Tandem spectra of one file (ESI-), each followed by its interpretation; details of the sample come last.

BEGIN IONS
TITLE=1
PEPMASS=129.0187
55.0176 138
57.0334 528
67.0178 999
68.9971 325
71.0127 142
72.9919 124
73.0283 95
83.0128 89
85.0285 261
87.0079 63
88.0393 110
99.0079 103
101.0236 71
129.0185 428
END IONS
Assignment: Mass differences fit CH2O to 99.0079, CO2 to 85.0285, C2H4O2 to 68.9971, C2H2O3 to 55.0176. No formula scored well. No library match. Collision energy 27.5.

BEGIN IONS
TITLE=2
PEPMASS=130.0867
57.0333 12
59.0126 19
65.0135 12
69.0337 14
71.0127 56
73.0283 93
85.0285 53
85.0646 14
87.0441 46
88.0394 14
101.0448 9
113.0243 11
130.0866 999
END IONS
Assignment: Mass differences fit C3H6 to 88.0394, CH3NO to 85.0646, C2H7N to 85.0285, C3H9N to 71.0127. No formula scored well. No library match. Collision energy 27.5.

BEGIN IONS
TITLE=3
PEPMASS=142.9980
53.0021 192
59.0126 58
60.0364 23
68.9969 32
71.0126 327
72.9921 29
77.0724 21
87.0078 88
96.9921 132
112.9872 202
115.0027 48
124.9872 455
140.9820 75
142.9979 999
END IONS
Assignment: Mass differences fit H2O to 124.9872, CO to 115.0027, CH2O to 112.9872, CH2O2 to 96.9921. No formula scored well. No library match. Collision energy 27.5.

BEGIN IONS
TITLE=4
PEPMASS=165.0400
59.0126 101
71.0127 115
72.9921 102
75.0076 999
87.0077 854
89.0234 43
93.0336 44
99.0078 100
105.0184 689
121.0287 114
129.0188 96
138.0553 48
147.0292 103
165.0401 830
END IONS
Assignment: Best ion formula, uncertain: C5H9O6-. The call may need more than this one scan. Collision energy 27.5.

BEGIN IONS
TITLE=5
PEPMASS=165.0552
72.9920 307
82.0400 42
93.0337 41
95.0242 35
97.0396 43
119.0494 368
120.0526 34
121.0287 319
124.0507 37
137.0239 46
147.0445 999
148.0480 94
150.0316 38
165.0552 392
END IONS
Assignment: Mass differences fit H2O to 147.0445, CH2O2 to 119.0494. No formula scored well. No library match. Collision energy 27.5.

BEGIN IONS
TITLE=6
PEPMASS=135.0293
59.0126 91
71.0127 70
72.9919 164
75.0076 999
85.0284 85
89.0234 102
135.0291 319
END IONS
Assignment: The ion is C4H7O5-. Collision energy 27.5.

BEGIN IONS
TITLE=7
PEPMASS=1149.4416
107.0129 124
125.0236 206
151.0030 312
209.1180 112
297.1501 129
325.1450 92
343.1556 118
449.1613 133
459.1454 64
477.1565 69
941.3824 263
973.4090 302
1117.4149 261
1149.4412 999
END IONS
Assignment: Mass differences fit CH4O to 1117.4149, C6H8O6 to 973.4090. No formula scored well. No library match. Collision energy 27.5.

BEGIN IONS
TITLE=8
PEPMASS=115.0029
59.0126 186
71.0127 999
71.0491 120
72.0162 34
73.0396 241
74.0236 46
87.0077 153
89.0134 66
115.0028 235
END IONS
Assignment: Mass differences fit CO to 87.0077, CO2 to 71.0127. No formula scored well. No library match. Collision energy 27.5.

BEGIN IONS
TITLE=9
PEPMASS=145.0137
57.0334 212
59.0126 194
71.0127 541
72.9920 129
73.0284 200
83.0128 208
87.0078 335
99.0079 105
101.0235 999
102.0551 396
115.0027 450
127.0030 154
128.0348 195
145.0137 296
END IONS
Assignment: Best ion formula, uncertain: C5H5O5-. The call may need more than this one scan. Collision energy 27.5.

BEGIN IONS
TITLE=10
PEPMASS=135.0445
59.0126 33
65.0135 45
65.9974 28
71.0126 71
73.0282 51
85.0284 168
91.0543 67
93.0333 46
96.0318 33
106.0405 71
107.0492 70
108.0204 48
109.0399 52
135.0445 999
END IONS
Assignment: Mass differences fit CO to 107.0492, C2H2O to 93.0333, CO2 to 91.0543. By mass alone: 108.0204 C4H2N3O-. No formula scored well. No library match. Collision energy 27.5.

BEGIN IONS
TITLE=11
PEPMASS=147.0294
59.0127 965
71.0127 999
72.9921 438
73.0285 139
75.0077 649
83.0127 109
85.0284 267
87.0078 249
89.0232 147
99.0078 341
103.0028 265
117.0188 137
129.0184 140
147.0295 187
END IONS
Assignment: Mass differences fit H2O to 129.0184, CH2O to 117.0188, C2H4O2 to 87.0078, C2H2O3 to 73.0285. No formula scored well. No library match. Collision energy 27.5.

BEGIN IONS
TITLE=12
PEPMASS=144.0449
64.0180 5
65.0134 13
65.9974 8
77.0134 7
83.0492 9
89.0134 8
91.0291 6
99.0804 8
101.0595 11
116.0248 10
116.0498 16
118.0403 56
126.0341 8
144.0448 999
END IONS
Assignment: Mass differences fit H2O to 126.0341, CO to 116.0498, C6H6 to 65.9974. No formula scored well. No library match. Collision energy 27.5.

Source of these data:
Species named by the depositors: Causonis japonica
MS platform: Q Exactive
Title: Reference metabolome of Causonis japonica, several tissues, redundant spectra removed
